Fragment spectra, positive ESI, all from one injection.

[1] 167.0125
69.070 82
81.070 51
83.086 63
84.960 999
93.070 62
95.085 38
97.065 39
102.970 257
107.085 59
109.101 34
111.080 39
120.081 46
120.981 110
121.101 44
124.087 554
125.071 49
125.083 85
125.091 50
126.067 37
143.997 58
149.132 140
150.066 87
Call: Probably not a sample metabolite as such: calcium adduct ion, CaC5H7N2O2+. Eluted at 287 s.

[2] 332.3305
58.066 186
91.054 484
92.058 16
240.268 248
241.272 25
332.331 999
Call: Likely Benzyl-dimethyl-tetradecylammonium, CCCCCCCCCCCCCC[N+](C)(C)Cc1ccccc1 or a close isomer (C23H42N, [M]+). Class: Benzene and substituted derivatives. Eluted at 285 s.
Chance of each structure for C23H42N [M]+: 0.86 Benzyl-dimethyl-tetradecylammonium, CCCCCCCCCCCCCC[N+](C)(C)Cc1ccccc1; 0.14 none of these
Peaks: 58.066 C3H8N+; 91.054 C7H7+; 240.268 C16H34N+; 332.331 C23H42N+ (precursor)

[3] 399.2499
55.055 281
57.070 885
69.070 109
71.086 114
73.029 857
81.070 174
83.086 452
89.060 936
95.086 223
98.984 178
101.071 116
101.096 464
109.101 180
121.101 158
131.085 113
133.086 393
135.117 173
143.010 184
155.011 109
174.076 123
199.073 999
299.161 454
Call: [M+H]+ of C18H39O7P, probably Tri(butoxyethyl)phosphate, CCCCOCCOP(=O)(OCCOCCCC)OCCOCCCC. Eluted at 273 s.
Chance of each structure for C18H39O7P [M+H]+: 0.84 Tri(butoxyethyl)phosphate, CCCCOCCOP(=O)(OCCOCCCC)OCCOCCCC; 0.16 none of these
Peaks: 55.055 C4H7+; 57.070 C4H9+ from *CCCC; 69.070 C5H9+; 71.086 C5H11+; 73.029 C3H5O2+; 81.070 C6H9+; 83.086 C6H11+; 89.060 C4H9O2+; 95.086 C7H11+; 98.984 H4O4P+; 101.096 C6H13O+ from *CCOCCCC; 109.101 C8H13+; 121.101 C9H13+; 131.085 C10H11+; 133.086 C6H13O3+; 135.117 C10H15+; 143.010 C2H8O5P+; 155.011 C3H8O5P+; 199.073 C6H16O5P+; 299.161 C12H28O6P+ from *OP(=O)(OCCOCCCC)OCCOCCCC

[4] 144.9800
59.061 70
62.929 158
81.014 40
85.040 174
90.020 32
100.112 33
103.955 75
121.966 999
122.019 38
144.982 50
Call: No annotation. Eluted at 266 s.

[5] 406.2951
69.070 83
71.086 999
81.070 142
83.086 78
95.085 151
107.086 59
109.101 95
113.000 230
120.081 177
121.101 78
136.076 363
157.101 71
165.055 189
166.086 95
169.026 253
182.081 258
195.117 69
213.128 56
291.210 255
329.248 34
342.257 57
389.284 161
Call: Tentatively Tyr-C15:0, CCCCCCCCCCCCCCC(=O)NC(Cc1ccc(O)cc1)C(=O)O or a related isomer (C24H39NO4, [M+H]+). Eluted at 288 s.
Chance of each structure for C24H39NO4 [M+H]+: 0.39 Tyr-C15:0, CCCCCCCCCCCCCCC(=O)NC(Cc1ccc(O)cc1)C(=O)O; 0.61 none of these
Peaks: 69.070 C5H9+; 71.086 C5H11+; 81.070 C6H9+; 83.086 C6H11+; 95.085 C7H11+; 107.086 C8H11+; 109.101 C8H13+; 120.081 C8H10N+; 121.101 C9H13+; 136.076 C8H10NO+; 157.101 C12H13+; 165.055 C9H9O3+; 166.086 C9H12NO2+; 182.081 C9H12NO3+; 195.117 C15H15+; 213.128 C15H17O+; 291.210 C22H27+

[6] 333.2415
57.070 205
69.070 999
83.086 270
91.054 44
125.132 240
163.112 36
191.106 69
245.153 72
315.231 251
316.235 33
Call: Ion formula C21H33O3+; adduct and structure open. This scan alone may not settle the call. Eluted at 288 s.
Peaks: 57.070 C4H9+; 69.070 C5H9+; 83.086 C6H11+; 91.054 C7H7+; 125.132 C9H17+; 191.106 C12H15O2+; 245.153 C16H21O2+; 315.231 C21H31O2+

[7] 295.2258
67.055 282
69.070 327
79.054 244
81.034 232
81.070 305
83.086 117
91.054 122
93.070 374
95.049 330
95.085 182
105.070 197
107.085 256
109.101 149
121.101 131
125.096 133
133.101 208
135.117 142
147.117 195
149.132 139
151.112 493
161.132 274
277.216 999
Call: A weak lead: FA 18:3;O, C18H30O3, [M+H]+. Eluted at 276 s.
Peaks: 67.055 C5H7+; 69.070 C5H9+; 79.054 C6H7+; 81.034 C5H5O+; 81.070 C6H9+; 83.086 C6H11+; 91.054 C7H7+; 93.070 C7H9+; 95.049 C6H7O+; 95.085 C7H11+; 105.070 C8H9+; 107.085 C8H11+; 109.101 C8H13+; 121.101 C9H13+; 125.096 C8H13O+; 133.101 C10H13+; 135.117 C10H15+; 147.117 C11H15+; 149.132 C11H17+; 151.112 C10H15O+; 161.132 C12H17+; 277.216 C18H29O2+

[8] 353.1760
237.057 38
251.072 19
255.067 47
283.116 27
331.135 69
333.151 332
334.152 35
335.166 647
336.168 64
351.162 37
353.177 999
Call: Candidate ion formulas, none certain: C19H29O4S+ 0.12. Mass differences fit H2O to 335.166. Eluted at 267 s.

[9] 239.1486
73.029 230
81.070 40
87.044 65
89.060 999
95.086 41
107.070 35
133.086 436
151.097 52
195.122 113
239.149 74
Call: [M+H]+ of C10H22O6, probably pentaethylene glycol, OCCOCCOCCOCCOCCO. Class: Organooxygen compounds. Eluted at 274 s.
Chance of each structure for C10H22O6 [M+H]+: 0.87 pentaethylene glycol, OCCOCCOCCOCCOCCO; 0.13 none of these
Peaks: 73.029 C3H5O2+; 81.070 C6H9+; 87.044 C4H7O2+; 89.060 C4H9O2+ from *CCOCCO; 95.086 C7H11+; 133.086 C6H13O3+ from *CCOCCOCCO; 151.097 C6H15O4+ from *OCCOCCOCCO; 195.122 C8H19O5+; 239.149 C10H23O6+ (precursor)

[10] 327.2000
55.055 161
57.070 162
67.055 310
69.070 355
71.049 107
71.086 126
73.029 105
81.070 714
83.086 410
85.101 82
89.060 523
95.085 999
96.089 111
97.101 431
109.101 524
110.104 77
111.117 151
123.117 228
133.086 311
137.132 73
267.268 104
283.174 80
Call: [M+H]+ of C14H30O8; best candidate, uncertain: heptaethylene glycol, OCCOCCOCCOCCOCCOCCOCCO. This scan alone may not settle the call. Eluted at 276 s.
Chance of each structure for C14H30O8 [M+H]+: 0.53 heptaethylene glycol, OCCOCCOCCOCCOCCOCCOCCO; 0.47 none of these
Peaks: 55.055 C4H7+; 57.070 C4H9+; 67.055 C5H7+; 69.070 C5H9+; 71.049 C4H7O+; 71.086 C5H11+; 73.029 C3H5O2+; 81.070 C6H9+; 83.086 C6H11+; 85.101 C6H13+; 89.060 C4H9O2+; 95.085 C7H11+; 97.101 C7H13+; 109.101 C8H13+; 111.117 C8H15+; 123.117 C9H15+; 133.086 C6H13O3+; 137.132 C10H17+; 283.174 C12H27O7+

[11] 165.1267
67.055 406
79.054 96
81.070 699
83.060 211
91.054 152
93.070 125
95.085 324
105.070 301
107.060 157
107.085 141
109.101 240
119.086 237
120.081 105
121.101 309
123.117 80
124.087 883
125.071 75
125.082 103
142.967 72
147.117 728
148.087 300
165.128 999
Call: Mass differences fit H2O to 147.117, C2H6O to 119.086. Fragments with one fitting formula: 147.117 C11H15+, 123.117 C9H15+, 121.101 C9H13+, 120.081 C8H10N+, 119.086 C9H11+, 109.101 C8H13+, 107.085 C8H11+, 107.060 C6H7N2+, 105.070 C8H9+, 95.085 C7H11+, 93.070 C7H9+, 91.054 C7H7+, 81.070 C6H9+, 79.054 C6H7+, 67.055 C5H7+. Often a marker: 91.054 (benzyl or tropylium); isomers are possible. Eluted at 268 s.

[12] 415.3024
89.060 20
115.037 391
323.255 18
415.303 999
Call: Best ion formula, uncertain: C21H44NaO6+. Eluted at 264 s.
Peaks: 115.037 C3H8NaO3+; 323.255 C18H36NaO3+; 415.303 C21H44NaO6+ (precursor)

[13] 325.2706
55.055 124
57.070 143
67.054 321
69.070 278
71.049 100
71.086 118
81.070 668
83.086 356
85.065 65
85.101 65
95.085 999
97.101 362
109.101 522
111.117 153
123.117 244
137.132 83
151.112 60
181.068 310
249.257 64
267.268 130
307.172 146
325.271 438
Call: Likely formula C18H38O3 ([M+Na]+, ion C18H38NaO3+). Class: Fatty Acyls. This ion alone may not settle the call. Eluted at 278 s.
Peaks: 55.055 C4H7+; 57.070 C4H9+; 67.054 C5H7+; 69.070 C5H9+; 71.049 C4H7O+; 71.086 C5H11+; 81.070 C6H9+; 83.086 C6H11+; 85.065 C5H9O+; 85.101 C6H13+; 95.085 C7H11+; 97.101 C7H13+; 109.101 C8H13+; 111.117 C8H15+; 123.117 C9H15+; 137.132 C10H17+; 249.257 C18H33+; 267.268 C18H35O+; 325.271 C18H38NaO3+ (precursor)

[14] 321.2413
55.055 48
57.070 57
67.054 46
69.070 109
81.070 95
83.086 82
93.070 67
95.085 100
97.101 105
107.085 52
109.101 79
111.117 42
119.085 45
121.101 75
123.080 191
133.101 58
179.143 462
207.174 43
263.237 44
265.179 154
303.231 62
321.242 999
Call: A weak lead: FA 20:4;O, C20H32O3, [M+H]+. Eluted at 265 s.
Peaks: 55.055 C4H7+; 57.070 C4H9+; 67.054 C5H7+; 69.070 C5H9+; 81.070 C6H9+; 83.086 C6H11+; 93.070 C7H9+; 95.085 C7H11+; 97.101 C7H13+; 107.085 C8H11+; 109.101 C8H13+; 111.117 C8H15+; 119.085 C9H11+; 121.101 C9H13+; 123.080 C8H11O+; 133.101 C10H13+; 179.143 C12H19O+; 207.174 C14H23O+; 263.237 C18H31O+; 265.179 C16H25O3+; 303.231 C20H31O2+; 321.242 C20H33O3+ (precursor)

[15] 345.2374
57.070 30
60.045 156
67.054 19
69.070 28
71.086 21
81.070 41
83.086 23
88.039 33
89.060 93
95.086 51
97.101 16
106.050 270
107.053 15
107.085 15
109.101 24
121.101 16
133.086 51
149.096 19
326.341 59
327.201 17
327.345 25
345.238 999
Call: Candidate ion formulas, none certain: C17H33N2O5+ 0.32. Fragments with one fitting formula: 121.101 C9H13+, 109.101 C8H13+, 107.085 C8H11+, 106.050 C3H8NO3+, 97.101 C7H13+, 95.086 C7H11+, 89.060 C4H9O2+, 88.039 C3H6NO2+, 83.086 C6H11+, 81.070 C6H9+, 71.086 C5H11+, 69.070 C5H9+, 67.054 C5H7+, 60.045 C2H6NO+, 57.070 C4H9+. Often a marker: 89.060 (polyethylene glycol unit); isomers are possible. Eluted at 287 s.

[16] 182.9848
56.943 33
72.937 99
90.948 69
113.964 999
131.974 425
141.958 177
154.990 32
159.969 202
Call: Reads as inorganic or metal-containing ion. Eluted at 271 s.

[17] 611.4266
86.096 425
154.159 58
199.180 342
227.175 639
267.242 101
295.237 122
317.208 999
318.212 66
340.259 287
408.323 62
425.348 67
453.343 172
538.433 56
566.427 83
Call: Candidate ion formulas, none certain: C33H59N2O8+ 0.10. Fragments with one fitting formula: 154.159 C10H20N+, 86.096 C5H12N+. Often a marker: 86.096 (leucine or isoleucine immonium); isomers are possible. Eluted at 271 s.

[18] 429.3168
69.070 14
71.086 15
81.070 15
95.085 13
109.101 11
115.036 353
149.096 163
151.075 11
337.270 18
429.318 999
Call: Likely formula C22H46O6 ([M+Na]+, ion C22H46NaO6+). Eluted at 283 s.
Peaks: 71.086 C5H11+; 81.070 C6H9+; 115.036 C3H8NaO3+; 149.096 C10H13O+; 337.270 C19H38NaO3+; 429.318 C22H46NaO6+ (precursor)

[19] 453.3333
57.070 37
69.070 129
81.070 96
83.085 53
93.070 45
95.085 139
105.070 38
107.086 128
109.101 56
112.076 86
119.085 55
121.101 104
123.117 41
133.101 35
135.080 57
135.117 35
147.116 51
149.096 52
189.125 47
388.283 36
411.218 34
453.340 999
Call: Candidate ion formulas, none certain: C25H45N2O5+ 0.21. Fragments with one fitting formula: 149.096 C10H13O+, 147.116 C11H15+, 135.117 C10H15+, 133.101 C10H13+, 123.117 C9H15+, 121.101 C9H13+, 119.085 C9H11+, 109.101 C8H13+, 107.086 C8H11+, 105.070 C8H9+, 95.085 C7H11+, 93.070 C7H9+, 83.085 C6H11+, 81.070 C6H9+, 69.070 C5H9+, 57.070 C4H9+. Eluted at 286 s.

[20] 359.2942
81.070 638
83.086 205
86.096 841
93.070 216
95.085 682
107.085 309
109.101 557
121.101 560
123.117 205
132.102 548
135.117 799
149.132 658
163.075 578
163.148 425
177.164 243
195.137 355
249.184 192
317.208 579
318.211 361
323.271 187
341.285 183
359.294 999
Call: Mass differences fit H2O to 341.285. Fragments with one fitting formula: 163.148 C12H19+, 149.132 C11H17+, 135.117 C10H15+, 123.117 C9H15+, 121.101 C9H13+, 109.101 C8H13+, 107.085 C8H11+, 95.085 C7H11+, 93.070 C7H9+, 86.096 C5H12N+, 83.086 C6H11+, 81.070 C6H9+. Often a marker: 86.096 (leucine or isoleucine immonium); isomers are possible. Eluted at 274 s.

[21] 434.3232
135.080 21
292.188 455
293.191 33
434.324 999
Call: Best ion formula, uncertain: C24H45NNaO4+. Eluted at 283 s.
Peaks: 135.080 C9H11O+; 292.188 C15H27NNaO3+; 434.324 C24H45NNaO4+ (precursor)

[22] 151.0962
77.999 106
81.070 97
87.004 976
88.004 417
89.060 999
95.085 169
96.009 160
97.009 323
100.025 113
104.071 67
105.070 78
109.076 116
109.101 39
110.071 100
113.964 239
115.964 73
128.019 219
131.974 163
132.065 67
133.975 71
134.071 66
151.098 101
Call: [M+H]+ of C6H14O4; best candidate, uncertain: Triethylene glycol, OCCOCCOCCO. Some main peaks are unassigned, so the spectrum may be mixed. Eluted at 264 s.

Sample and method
Source given for the study: environmental samples
Mass spectrometer: Q Exactive
Preparation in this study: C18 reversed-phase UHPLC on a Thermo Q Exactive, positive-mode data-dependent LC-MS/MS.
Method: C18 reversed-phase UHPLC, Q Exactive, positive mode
Project: EMP 500 Metabolomics
Keywords: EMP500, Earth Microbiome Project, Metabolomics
